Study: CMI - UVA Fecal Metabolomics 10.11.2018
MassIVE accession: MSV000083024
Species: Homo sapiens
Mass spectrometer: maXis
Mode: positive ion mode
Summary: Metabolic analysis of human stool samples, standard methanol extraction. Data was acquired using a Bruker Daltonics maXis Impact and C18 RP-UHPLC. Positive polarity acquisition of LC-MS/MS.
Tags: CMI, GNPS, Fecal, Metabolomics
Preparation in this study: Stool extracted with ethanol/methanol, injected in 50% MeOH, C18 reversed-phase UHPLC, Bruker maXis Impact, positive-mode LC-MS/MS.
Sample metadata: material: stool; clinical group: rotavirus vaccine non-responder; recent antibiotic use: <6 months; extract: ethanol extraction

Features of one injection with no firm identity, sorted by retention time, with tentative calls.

{"spectrum": "F1", "pepmass": 315.1238, "rt_s": 312, "mzs": [77.039, 83.084, 105.032, 149.060, 150.063, 313.235], "intensities": [3, 3, 24, 100, 14, 27], "label": ["", "", "C7H5O+ benzoyl", "C9H9O2+", "", ""]}
[M+H]+ of C18H18O5, probably Diethylene glycol dibenzoate, O=C(OCCOCCOC(=O)c1ccccc1)c1ccccc1. A better scan would help confirm this. Estimated probability 0.87.
Structure candidates for C18H18O5 [M+H]+, most likely first: 0.87 Diethylene glycol dibenzoate, O=C(OCCOCCOC(=O)c1ccccc1)c1ccccc1; 0.13 none of these

{"spectrum": "F2", "pepmass": 360.1814, "rt_s": 316, "mzs": [105.033, 106.037, 163.076, 164.079], "intensities": [58, 3, 100, 10], "label": ["C7H5O+", "", "C10H11O2+", ""]}
[M+NH4]+ of C20H22O5; probably Di(propylene glycol) dibenzoate, CC(COCC(C)OC(=O)c1ccccc1)OC(=O)c1ccccc1 or a near isomer. Likely class: Benzene and substituted derivatives. Estimated probability 0.83.
Structure candidates for C20H22O5 [M+NH4]+, most likely first: 0.31 Di(propylene glycol) dibenzoate, CC(COCC(C)OC(=O)c1ccccc1)OC(=O)c1ccccc1; 0.14 2-(2-benzoyloxypropoxy)propyl benzoate, CC(COC(=O)c1ccccc1)OCC(C)OC(=O)c1ccccc1; 0.06 2-(1-benzoyloxypropan-2-yloxy)propyl benzoate, CC(COC(=O)c1ccccc1)OC(C)COC(=O)c1ccccc1; 0.04 3-(3-benzoyloxypropoxy)propyl benzoate, O=C(OCCCOCCCOC(=O)c1ccccc1)c1ccccc1; 0.45 none of these

{"spectrum": "F3", "pepmass": 360.1814, "rt_s": 316, "mzs": [105.033, 106.036, 163.076, 164.079], "intensities": [42, 3, 100, 11], "label": ["C7H5O+", "", "C10H11O2+", ""]}
[M+NH4]+ of C20H22O5; probably Di(propylene glycol) dibenzoate, CC(COCC(C)OC(=O)c1ccccc1)OC(=O)c1ccccc1 or a near isomer. Likely class: Benzene and substituted derivatives. Estimated probability 0.83.
Structure candidates for C20H22O5 [M+NH4]+, most likely first: 0.31 Di(propylene glycol) dibenzoate, CC(COCC(C)OC(=O)c1ccccc1)OC(=O)c1ccccc1; 0.14 2-(2-benzoyloxypropoxy)propyl benzoate, CC(COC(=O)c1ccccc1)OCC(C)OC(=O)c1ccccc1; 0.06 2-(1-benzoyloxypropan-2-yloxy)propyl benzoate, CC(COC(=O)c1ccccc1)OC(C)COC(=O)c1ccccc1; 0.04 3-(3-benzoyloxypropoxy)propyl benzoate, O=C(OCCCOCCCOC(=O)c1ccccc1)c1ccccc1; 0.45 none of these

{"spectrum": "F4", "pepmass": 360.1823, "rt_s": 318, "mzs": [77.037, 105.033, 109.101, 163.076, 164.079], "intensities": [3, 48, 3, 100, 12], "label": ["", "C7H5O+", "", "C10H11O2+", ""]}
[M+NH4]+ of C20H22O5; probably Di(propylene glycol) dibenzoate, CC(COCC(C)OC(=O)c1ccccc1)OC(=O)c1ccccc1 or a near isomer. Estimated probability 0.82.
Structure candidates for C20H22O5 [M+NH4]+, most likely first: 0.31 Di(propylene glycol) dibenzoate, CC(COCC(C)OC(=O)c1ccccc1)OC(=O)c1ccccc1; 0.14 2-(2-benzoyloxypropoxy)propyl benzoate, CC(COC(=O)c1ccccc1)OCC(C)OC(=O)c1ccccc1; 0.06 2-(1-benzoyloxypropan-2-yloxy)propyl benzoate, CC(COC(=O)c1ccccc1)OC(C)COC(=O)c1ccccc1; 0.04 3-(3-benzoyloxypropoxy)propyl benzoate, O=C(OCCCOCCCOC(=O)c1ccccc1)c1ccccc1; 0.45 none of these

{"spectrum": "F5", "pepmass": 315.1242, "rt_s": 318, "mzs": [77.038, 91.054, 105.033, 107.085, 149.060, 150.065, 160.987, 268.227, 277.154, 313.191], "intensities": [2, 4, 33, 2, 100, 13, 2, 2, 2, 2], "label": ["", "C7H7+", "C7H5O+ benzoyl", "", "C9H9O2+", "", "", "", "", ""]}
[M+H]+ of C18H18O5, probably Diethylene glycol dibenzoate, O=C(OCCOCCOC(=O)c1ccccc1)c1ccccc1. Estimated probability 0.82.
Structure candidates for C18H18O5 [M+H]+, most likely first: 0.82 Diethylene glycol dibenzoate, O=C(OCCOCCOC(=O)c1ccccc1)c1ccccc1; 0.18 none of these

{"spectrum": "F6", "pepmass": 315.1235, "rt_s": 318, "mzs": [77.036, 95.049, 105.034, 106.037, 109.104, 121.065, 129.089, 133.097, 137.137, 149.060, 150.064, 158.096, 187.110, 217.039, 239.242], "intensities": [7, 4, 30, 4, 2, 2, 2, 3, 3, 100, 12, 2, 2, 3, 2], "label": ["", "", "C7H5O+ benzoyl", "", "", "", "", "", "", "C9H9O2+", "", "", "", "", ""]}
[M+H]+ of C18H18O5, probably Diethylene glycol dibenzoate, O=C(OCCOCCOC(=O)c1ccccc1)c1ccccc1. A better scan would help confirm this. Estimated probability 0.85.
Structure candidates for C18H18O5 [M+H]+, most likely first: 0.85 Diethylene glycol dibenzoate, O=C(OCCOCCOC(=O)c1ccccc1)c1ccccc1; 0.15 none of these

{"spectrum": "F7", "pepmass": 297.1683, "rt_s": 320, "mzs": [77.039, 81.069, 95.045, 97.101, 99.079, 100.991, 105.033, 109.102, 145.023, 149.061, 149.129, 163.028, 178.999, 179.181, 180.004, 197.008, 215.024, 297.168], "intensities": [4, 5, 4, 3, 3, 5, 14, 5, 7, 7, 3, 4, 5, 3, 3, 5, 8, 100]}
Small ions: 109.102 C8H13+, 97.101 C7H13+, 77.039 C6H5+.

{"spectrum": "F8", "pepmass": 315.1236, "rt_s": 320, "mzs": [81.069, 96.049, 105.034, 149.060, 150.064, 151.065, 160.073, 185.021, 277.216, 295.224], "intensities": [2, 2, 17, 100, 19, 3, 3, 2, 2, 3], "label": ["", "", "C7H5O+ benzoyl", "C9H9O2+", "", "", "", "", "", ""]}
[M+H]+ of C18H18O5, probably Diethylene glycol dibenzoate, O=C(OCCOCCOC(=O)c1ccccc1)c1ccccc1. Estimated probability 0.82.
Structure candidates for C18H18O5 [M+H]+, most likely first: 0.82 Diethylene glycol dibenzoate, O=C(OCCOCCOC(=O)c1ccccc1)c1ccccc1; 0.18 none of these

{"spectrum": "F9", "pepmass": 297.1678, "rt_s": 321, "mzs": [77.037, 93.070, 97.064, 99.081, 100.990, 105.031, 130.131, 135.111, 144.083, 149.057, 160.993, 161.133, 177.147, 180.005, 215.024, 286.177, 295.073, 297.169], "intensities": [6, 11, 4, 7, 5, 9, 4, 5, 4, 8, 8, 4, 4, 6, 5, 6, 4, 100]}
Small ions: 161.133 C12H17+, 93.070 C7H9+.

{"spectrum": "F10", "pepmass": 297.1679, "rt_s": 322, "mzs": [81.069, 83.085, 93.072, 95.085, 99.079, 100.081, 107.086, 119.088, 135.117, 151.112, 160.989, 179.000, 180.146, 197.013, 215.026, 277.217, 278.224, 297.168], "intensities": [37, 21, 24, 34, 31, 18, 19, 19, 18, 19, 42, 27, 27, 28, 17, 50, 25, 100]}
Tentative composition C16H25O5+. The call may need more than this one scan. Much of the strong signal is not assigned to this ion.

{"spectrum": "F11", "pepmass": 105.0333, "rt_s": 324, "mzs": [77.038, 95.049, 105.034], "intensities": [39, 13, 100], "label": ["C6H5+", "", "precursor"]}
Composition C7H5O+; not identified further. A better scan would help confirm this. Estimated probability 0.93.
Structure candidates for C7H4O [M+H]+, most likely first: 0.11 bicyclo[3.1.0]hexa-1,3,5-triene-2-carbaldehyde, O=Cc1ccc2cc1-2; 0.06 bicyclo[2.2.1]hepta-1(6),3,5-trien-2-one, O=C1C=C2C=C=C1C2; 0.05 hept-1-en-3,5-diyn-1-one, CC#CC#CC=C=O; 0.78 none of these

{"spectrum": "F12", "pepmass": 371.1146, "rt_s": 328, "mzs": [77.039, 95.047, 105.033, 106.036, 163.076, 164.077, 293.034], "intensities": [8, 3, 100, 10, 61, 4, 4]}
Small ions: 77.039 C6H5+.

{"spectrum": "F13", "pepmass": 426.3589, "rt_s": 332, "mzs": [80.054, 85.029, 86.031, 89.059, 97.101, 102.065, 112.118, 133.085, 144.104, 163.147, 165.092, 265.264, 337.201, 367.287, 419.185, 424.276, 424.780, 426.359], "intensities": [2, 35, 2, 6, 2, 2, 2, 7, 2, 2, 2, 2, 2, 8, 2, 9, 6, 100], "label": ["", "C4H5O2+", "", "", "C7H13+", "", "", "", "", "C12H19+", "C10H13O2+", "", "", "", "", "", "", "precursor"]}
Composition C25H48NO4+; not identified further. A better scan would help confirm this. Estimated probability 0.97.

{"spectrum": "F14", "pepmass": 473.3452, "rt_s": 342, "mzs": [85.099, 89.059, 91.054, 102.069, 121.065, 127.148, 133.086, 145.101, 147.079, 155.105, 165.092, 177.106, 213.929, 291.239, 407.208, 451.224, 471.297, 473.345], "intensities": [5, 10, 2, 1, 4, 2, 8, 1, 1, 1, 3, 1, 1, 1, 1, 1, 2, 100], "label": ["", "", "C7H7+", "", "C8H9O+", "C9H19+", "", "C11H13+", "C10H11O+", "C7H16NaO2+", "", "", "", "", "", "", "", "precursor"]}
Tentative composition C24H50NaO7+. A better scan would help confirm this. Estimated probability 0.69.
Structure candidates for C24H50O7 [M+Na]+, most likely first: 0.24 Hexaethylene glycol monododecyl ether, CCCCCCCCCCCCOCCOCCOCCOCCOCCOCCO; 0.76 none of these

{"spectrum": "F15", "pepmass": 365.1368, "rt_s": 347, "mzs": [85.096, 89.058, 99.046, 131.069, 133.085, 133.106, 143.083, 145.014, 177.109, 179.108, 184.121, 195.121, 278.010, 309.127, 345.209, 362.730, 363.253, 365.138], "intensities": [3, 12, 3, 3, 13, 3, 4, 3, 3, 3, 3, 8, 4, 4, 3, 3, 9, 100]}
Composition C20H22NaO5+; not identified further. Another ion of the same compound would help confirm this.
